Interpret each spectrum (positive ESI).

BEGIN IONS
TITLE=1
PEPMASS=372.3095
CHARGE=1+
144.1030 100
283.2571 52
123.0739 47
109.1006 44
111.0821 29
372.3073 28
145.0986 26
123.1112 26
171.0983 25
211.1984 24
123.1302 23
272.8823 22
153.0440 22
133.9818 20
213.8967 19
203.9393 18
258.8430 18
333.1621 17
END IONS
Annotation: Best ion formula, uncertain: C21H42NO4+. This scan alone may not settle the call. Some main peaks are unassigned, so the spectrum may be mixed. RT = 541 s

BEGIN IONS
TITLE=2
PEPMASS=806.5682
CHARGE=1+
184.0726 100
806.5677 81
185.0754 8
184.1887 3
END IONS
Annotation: Likely the lipid PC 38:6 (C46H80NO8P, [M+H]+). (p = 0.83). RT = 612 s

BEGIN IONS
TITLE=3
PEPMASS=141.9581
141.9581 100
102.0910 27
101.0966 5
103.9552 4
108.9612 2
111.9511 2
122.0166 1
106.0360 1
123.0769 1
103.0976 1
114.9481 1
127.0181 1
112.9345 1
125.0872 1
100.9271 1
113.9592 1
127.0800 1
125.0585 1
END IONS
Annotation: Reads as inorganic or metal-containing ion. This scan alone may not settle the call. (p = 0.78). RT = 636 s

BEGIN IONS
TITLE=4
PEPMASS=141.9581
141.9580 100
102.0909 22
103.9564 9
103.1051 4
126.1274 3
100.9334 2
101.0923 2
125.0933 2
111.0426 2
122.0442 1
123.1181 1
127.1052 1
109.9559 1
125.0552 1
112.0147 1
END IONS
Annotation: Reads as inorganic or metal-containing ion. This scan alone may not settle the call. (p = 0.78). RT = 678 s

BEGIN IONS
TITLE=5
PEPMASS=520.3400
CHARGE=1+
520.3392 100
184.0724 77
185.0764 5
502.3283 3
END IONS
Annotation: Ion C26H51NO7P+, likely [M+H]+ of C26H50NO7P; structure open. Class: Glycerophospholipids. (p = 0.97). RT = 709 s.
Peaks: 520.3392 C26H51NO7P+ (precursor); 502.3283 C26H49NO6P+ (loss of H2O)

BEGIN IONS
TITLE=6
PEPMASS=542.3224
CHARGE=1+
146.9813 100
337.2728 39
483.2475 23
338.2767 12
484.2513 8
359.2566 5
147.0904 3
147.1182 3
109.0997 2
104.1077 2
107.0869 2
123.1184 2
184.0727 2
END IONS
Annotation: Ion C26H50NNaO7P+, likely [M+Na]+ of C26H50NO7P; structure open. (p = 0.98). RT = 724 s.
Peaks: 483.2475 C23H41NaO7P+ (loss of C3H9N); 337.2728 C21H37O3+; 146.9813 C2H5NaO4P+

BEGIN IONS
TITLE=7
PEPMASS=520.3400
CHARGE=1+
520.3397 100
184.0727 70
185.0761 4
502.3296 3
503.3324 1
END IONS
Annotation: Likely the lipid LPC 18:2 (C26H50NO7P, [M+H]+). (p = 0.84). RT = 735 s.
Peaks: 520.3397 C26H51NO7P+ (precursor); 502.3296 C26H49NO6P+ (loss of H2O)

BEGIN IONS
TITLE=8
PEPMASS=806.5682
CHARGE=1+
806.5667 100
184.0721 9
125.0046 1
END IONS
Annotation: Ion C46H81NO8P+, likely [M+H]+ of C46H80NO8P; structure open. Class: Glycerophospholipids. This scan alone may not settle the call. (p = 0.88). RT = 759 s

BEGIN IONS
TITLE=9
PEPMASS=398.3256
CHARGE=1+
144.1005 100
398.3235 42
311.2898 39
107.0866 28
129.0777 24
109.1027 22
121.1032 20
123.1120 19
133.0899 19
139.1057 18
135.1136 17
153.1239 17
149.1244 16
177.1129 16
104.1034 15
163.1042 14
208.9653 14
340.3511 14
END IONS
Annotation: Best ion formula, uncertain: C23H44NO4+. Some main peaks are unassigned, so the spectrum may be mixed. RT = 775 s

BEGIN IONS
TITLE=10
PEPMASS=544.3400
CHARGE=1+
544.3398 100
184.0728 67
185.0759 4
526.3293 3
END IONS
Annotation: A weak lead: LPC 20:4, C28H50NO7P, [M+H]+. (p = 0.53). RT = 786 s.
Peaks: 544.3398 C28H51NO7P+ (precursor); 526.3293 C28H49NO6P+ (loss of H2O)

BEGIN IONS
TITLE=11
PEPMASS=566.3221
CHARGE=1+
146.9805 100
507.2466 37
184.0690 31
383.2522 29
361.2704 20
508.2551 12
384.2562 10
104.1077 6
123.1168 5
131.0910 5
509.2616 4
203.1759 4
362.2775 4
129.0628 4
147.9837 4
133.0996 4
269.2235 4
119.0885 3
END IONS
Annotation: Ion C28H50NNaO7P+, likely [M+Na]+ of C28H50NO7P; structure open. Class: Glycerophospholipids. (p = 0.90). RT = 800 s.
Peaks: 509.2616 C25H43NaO7P+ (loss of C3H7N); 508.2551 C25H42NaO7P+•; 507.2466 C25H41NaO7P+ (loss of C3H9N); 383.2522 C23H36NaO3+; 146.9805 C2H5NaO4P+; 123.1168 C9H15+; 104.1077 C5H14NO+

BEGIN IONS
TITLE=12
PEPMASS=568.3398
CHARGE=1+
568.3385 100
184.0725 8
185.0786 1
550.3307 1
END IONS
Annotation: Likely the lipid LPC 22:6 (C30H50NO7P, [M+H]+). (p = 0.78). RT = 819 s.
Peaks: 568.3385 C30H51NO7P+ (precursor); 550.3307 C30H49NO6P+ (loss of H2O)

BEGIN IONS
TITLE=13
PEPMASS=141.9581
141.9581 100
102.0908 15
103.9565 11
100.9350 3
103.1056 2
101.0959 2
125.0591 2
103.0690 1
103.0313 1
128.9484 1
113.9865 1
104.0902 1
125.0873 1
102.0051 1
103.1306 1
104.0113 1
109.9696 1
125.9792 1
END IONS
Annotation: Reads as inorganic or metal-containing ion. This scan alone may not settle the call. (p = 0.78). RT = 831 s

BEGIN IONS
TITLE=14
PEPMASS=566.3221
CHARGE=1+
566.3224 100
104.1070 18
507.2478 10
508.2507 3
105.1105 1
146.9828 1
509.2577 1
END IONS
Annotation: Likely the lipid LPC 20:4 (C28H50NO7P, [M+Na]+). (p = 0.87). RT = 951 s.
Peaks: 566.3224 C28H50NNaO7P+ (precursor); 507.2478 C25H41NaO7P+ (loss of C3H9N); 104.1070 C5H14NO+

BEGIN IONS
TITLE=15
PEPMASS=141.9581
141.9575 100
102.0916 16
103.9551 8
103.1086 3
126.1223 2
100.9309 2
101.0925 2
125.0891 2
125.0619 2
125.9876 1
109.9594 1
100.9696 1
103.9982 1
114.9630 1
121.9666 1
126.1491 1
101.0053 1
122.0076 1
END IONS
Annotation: Reads as inorganic or metal-containing ion. This scan alone may not settle the call. (p = 0.78). RT = 1111 s

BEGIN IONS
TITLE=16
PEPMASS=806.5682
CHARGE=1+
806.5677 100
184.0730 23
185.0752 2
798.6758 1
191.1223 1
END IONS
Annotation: The ion is C46H81NO8P+. (p = 0.98). RT = 1117 s

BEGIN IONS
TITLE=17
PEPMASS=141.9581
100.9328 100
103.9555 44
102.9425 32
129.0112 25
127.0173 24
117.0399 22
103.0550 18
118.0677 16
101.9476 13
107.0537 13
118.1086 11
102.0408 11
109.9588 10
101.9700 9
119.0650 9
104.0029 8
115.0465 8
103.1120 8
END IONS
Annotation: Reads as inorganic or metal-containing ion. This scan alone may not settle the call. (p = 0.78). RT = 1208 s

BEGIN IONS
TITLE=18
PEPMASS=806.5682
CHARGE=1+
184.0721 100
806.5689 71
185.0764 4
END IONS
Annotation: Ion C46H81NO8P+, likely [M+H]+ of C46H80NO8P; structure open. (p = 0.96). RT = 1215 s

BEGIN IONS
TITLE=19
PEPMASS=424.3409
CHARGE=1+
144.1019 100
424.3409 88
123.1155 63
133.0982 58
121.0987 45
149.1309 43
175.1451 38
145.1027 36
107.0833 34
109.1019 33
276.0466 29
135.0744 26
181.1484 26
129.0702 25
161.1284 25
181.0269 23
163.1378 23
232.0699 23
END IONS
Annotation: Low-mass fragments fit 144.1019 C7H14NO2+, 129.0702 C10H9+, 109.1019 C8H13+. RT = 1242 s

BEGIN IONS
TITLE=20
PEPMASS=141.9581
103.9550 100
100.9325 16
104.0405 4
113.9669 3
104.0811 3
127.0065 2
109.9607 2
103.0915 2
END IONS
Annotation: Reads as inorganic or metal-containing ion. This scan alone may not settle the call. (p = 0.78). RT = 1397 s

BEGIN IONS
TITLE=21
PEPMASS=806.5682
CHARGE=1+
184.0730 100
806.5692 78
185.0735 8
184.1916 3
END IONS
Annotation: Ion C46H81NO8P+, likely [M+H]+ of C46H80NO8P; structure open. Class: Glycerophospholipids. (p = 0.91). RT = 1461 s

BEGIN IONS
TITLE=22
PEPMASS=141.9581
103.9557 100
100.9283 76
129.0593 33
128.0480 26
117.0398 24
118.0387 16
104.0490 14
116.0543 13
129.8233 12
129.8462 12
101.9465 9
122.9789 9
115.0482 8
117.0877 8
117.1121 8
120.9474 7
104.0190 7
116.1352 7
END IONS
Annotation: Reads as inorganic or metal-containing ion. This scan alone may not settle the call. (p = 0.78). RT = 1488 s

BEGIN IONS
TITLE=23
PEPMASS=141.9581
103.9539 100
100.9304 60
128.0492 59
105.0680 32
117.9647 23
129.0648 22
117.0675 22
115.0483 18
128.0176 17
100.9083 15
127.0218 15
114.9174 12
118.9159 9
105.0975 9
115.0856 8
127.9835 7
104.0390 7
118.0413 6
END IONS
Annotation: Reads as inorganic or metal-containing ion. This scan alone may not settle the call. (p = 0.78). RT = 1577 s

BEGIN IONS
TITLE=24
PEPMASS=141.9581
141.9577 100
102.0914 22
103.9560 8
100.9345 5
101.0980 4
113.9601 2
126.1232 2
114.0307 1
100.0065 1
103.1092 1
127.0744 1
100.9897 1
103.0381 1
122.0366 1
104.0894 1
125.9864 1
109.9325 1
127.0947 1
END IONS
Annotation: Reads as inorganic or metal-containing ion. This scan alone may not settle the call. (p = 0.78). RT = 1621 s

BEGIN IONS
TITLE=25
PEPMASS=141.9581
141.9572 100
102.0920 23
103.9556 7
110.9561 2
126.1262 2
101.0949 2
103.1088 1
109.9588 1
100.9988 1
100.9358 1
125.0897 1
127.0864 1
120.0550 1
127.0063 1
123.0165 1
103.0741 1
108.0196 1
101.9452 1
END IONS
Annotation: Reads as inorganic or metal-containing ion. This scan alone may not settle the call. (p = 0.78). RT = 1676 s

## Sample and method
Organism: Homo sapiens
Mass spectrometer: 6520 Quadrupole Time-of-Flight LC/MS
Study design: In vitro metabolism of curcumin by human liver microsomes, analysed by LC-MS to detect curcumin metabolites.
Preparation in this study: Curcumin incubated with human liver microsomes in vitro; analysed by LC-QTOF MS on an Agilent 6520.
Sample: treatment: curcumin; setting: in vitro incubation; material: human liver microsomes
Data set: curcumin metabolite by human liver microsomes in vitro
